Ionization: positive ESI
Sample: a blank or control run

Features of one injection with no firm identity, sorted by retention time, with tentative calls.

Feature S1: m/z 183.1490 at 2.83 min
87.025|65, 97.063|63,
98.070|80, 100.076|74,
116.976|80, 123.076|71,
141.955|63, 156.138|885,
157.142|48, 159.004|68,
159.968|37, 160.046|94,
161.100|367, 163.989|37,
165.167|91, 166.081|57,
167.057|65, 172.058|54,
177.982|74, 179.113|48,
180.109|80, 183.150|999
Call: C10H19N2O+; most likely C10H18N2O as [M+H]+. No structure assigned. This scan alone may not settle the call. (p = 0.75).
Fragment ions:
  183.150 C10H19N2O+ precursor
  156.138 C9H18NO+
  100.076 C5H10NO+

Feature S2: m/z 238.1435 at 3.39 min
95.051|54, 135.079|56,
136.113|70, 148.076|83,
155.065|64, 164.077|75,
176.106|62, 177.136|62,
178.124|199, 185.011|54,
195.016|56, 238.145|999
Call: The ion is C13H20NO3+. This scan alone may not settle the call.

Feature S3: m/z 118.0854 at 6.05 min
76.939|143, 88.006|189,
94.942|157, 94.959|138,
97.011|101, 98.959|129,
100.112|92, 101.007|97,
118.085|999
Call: Best ion formula, uncertain: C5H12NO2+. This scan alone may not settle the call.

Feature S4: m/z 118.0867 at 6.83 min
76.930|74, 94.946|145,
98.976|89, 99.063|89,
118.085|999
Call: Best ion formula, uncertain: C5H12NO2+.

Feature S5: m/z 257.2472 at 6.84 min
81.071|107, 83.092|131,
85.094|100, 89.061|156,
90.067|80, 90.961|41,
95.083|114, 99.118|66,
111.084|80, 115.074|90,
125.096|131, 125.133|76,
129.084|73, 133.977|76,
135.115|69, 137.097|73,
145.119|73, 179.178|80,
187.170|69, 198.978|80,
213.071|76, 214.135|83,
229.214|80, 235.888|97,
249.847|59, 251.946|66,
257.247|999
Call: C16H33O2+; most likely C16H32O2 as [M+H]+. No structure assigned.

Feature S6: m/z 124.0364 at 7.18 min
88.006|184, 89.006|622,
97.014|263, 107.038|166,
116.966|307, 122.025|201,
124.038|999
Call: Best ion formula, uncertain: C4H7NNaO2+. This scan alone may not settle the call.

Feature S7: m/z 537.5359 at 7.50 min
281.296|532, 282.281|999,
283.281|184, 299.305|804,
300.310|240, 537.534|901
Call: Tentatively N-[2-(hexadecanoylamino)ethyl]hexadecanamide, CCCCCCCCCCCCCCCC(=O)NCCNC(=O)CCCCCCCCCCCCCCC or a related isomer (C34H68N2O2, [M+H]+). Likely class: Fatty Acyls. (p = 0.67).
Fragment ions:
  537.534 C34H69N2O2+ precursor
  299.305 C18H39N2O+
  282.281 C18H36NO+
  281.296 C18H37N2+
Possible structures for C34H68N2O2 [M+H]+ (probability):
  N-[2-(hexadecanoylamino)ethyl]hexadecanamide, CCCCCCCCCCCCCCCC(=O)NCCNC(=O)CCCCCCCCCCCCCCC (0.67)
  something else (0.33)

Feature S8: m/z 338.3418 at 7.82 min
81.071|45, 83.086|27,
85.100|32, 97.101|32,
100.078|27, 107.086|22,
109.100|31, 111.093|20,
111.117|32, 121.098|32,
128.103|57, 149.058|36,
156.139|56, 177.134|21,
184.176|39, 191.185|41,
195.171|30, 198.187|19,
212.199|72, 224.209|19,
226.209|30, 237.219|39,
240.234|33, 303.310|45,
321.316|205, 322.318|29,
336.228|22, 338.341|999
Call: A weak lead: FA 22:1 amide, C22H43NO, [M+H]+.

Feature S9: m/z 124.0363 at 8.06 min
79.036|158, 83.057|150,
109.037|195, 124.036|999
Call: Best ion formula, uncertain: C4H7NNaO2+. This scan alone may not settle the call.

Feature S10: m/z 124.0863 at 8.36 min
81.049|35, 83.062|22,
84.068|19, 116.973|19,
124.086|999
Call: Best ion formula, uncertain: C6H10N3+.

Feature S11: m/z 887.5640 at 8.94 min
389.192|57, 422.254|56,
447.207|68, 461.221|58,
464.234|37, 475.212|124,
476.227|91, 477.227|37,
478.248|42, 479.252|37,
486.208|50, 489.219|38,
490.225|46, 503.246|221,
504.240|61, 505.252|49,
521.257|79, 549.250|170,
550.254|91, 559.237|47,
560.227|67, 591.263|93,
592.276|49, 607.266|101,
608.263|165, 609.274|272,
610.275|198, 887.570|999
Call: Best ion formula, uncertain: C55H75N4O6+. This scan alone may not settle the call. (p = 0.77).
Fragment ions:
  887.570 C55H75N4O6+ precursor
  610.275 C35H38N4O6+•
  609.274 C35H37N4O6+
  608.263 C35H36N4O6+•
  607.266 C36H37N3O6+•
  591.263 C35H35N4O5+
  560.227 C35H32N2O5+•
  559.237 C34H31N4O4+
  550.254 C33H34N4O4+•
  549.250 C33H33N4O4+
  521.257 C32H33N4O3+
  503.246 C32H31N4O2+
  489.219 C32H29N2O3+
  486.208 C33H28NO3+
  479.252 C28H35N2O5+
  478.248 C31H32N3O2+
  422.254 C23H36NO6+
  389.192 C29H25O+
Possible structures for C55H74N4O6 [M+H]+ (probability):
  Bacteriochlorophyll B, CC=C1c2cc3[nH]c4c(c3C)C(=O)C(C(=O)OC)c4c3nc(cc4[nH]c(cc(n2)C1C)c(C(C)=O)c4C)C(C)C3CCC(=O)OCC=C(C)CCCC(C)CCCC(C)CCCC(C)C (0.14)
  C=Cc1c2[nH]c(c1C)C=C1NC(=C3c4[nH]c(c(C)c4C(=O)C3C(=O)OC)C=c3[nH]c(c(C=O)c3CC)=C2)C(CCC(=O)OCC=C(C)CCCC(C)CCCC(C)CCCC(C)C)C1C (0.04)
  something else (0.82)

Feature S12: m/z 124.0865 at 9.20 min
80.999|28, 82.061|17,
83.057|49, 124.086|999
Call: The ion is C6H10N3+. This scan alone may not settle the call.

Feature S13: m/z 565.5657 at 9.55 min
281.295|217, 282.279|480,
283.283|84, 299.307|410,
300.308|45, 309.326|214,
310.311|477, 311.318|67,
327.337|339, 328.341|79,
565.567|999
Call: Likely N-[2-(hexadecanoylamino)ethyl]octadecanamide, CCCCCCCCCCCCCCCCCC(=O)NCCNC(=O)CCCCCCCCCCCCCCC or a close isomer (C36H72N2O2, [M+H]+). Likely class: Fatty Acyls. (p = 0.73).
Fragment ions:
  565.567 C36H73N2O2+ precursor
  327.337 C20H43N2O+
  310.311 C20H40NO+
  309.326 C20H41N2+
  299.307 C18H39N2O+
  282.279 C18H36NO+
  281.295 C18H37N2+
Possible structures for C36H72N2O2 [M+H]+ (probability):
  N-[2-(hexadecanoylamino)ethyl]octadecanamide, CCCCCCCCCCCCCCCCCC(=O)NCCNC(=O)CCCCCCCCCCCCCCC (0.73)
  something else (0.27)

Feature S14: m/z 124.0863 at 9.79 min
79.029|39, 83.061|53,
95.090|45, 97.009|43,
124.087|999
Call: Best ion formula, uncertain: C6H10N3+. (p = 0.81).
Fragment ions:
  124.087 C6H10N3+ precursor
  83.061 C4H7N2+
  79.029 C4H3N2+

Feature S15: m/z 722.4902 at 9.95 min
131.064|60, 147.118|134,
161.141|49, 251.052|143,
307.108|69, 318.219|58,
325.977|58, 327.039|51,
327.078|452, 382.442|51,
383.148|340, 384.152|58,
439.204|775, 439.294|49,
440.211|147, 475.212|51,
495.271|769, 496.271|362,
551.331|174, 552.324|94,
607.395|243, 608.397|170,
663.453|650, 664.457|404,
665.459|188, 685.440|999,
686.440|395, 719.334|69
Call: Best ion formula, uncertain: C44H69NO5P+. (p = 0.58).
Fragment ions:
  664.457 C42H65O4P+•
  663.453 C42H64O4P+
  552.324 C33H47NO4P+
  551.331 C34H48O4P+
  440.211 C26H33O4P+•
  439.294 C25H44O4P+
  439.204 C26H32O4P+
  382.442 C26H56N+
  327.039 C17H12O5P+
  307.108 C16H20O4P+
  147.118 C11H15+

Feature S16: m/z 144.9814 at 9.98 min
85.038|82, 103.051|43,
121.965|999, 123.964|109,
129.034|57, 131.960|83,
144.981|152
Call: Reads as inorganic or metal-containing ion. (p = 0.80)

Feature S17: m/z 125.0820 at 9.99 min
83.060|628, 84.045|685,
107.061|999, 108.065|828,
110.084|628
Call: The ion is C5H9N4+. This scan alone may not settle the call.

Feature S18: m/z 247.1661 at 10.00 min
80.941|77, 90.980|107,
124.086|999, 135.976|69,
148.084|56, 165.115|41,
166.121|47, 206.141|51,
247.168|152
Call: Best ion formula, uncertain: C12H19N6+. This scan alone may not settle the call. (p = 0.86).
Fragment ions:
  247.168 C12H19N6+ precursor
  206.141 C10H16N5+
  124.086 C6H10N3+

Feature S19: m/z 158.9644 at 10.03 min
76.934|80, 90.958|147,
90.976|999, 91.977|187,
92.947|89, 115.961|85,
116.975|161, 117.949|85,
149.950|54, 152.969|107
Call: Reads as inorganic or metal-containing ion. This scan alone may not settle the call. (p = 0.64)
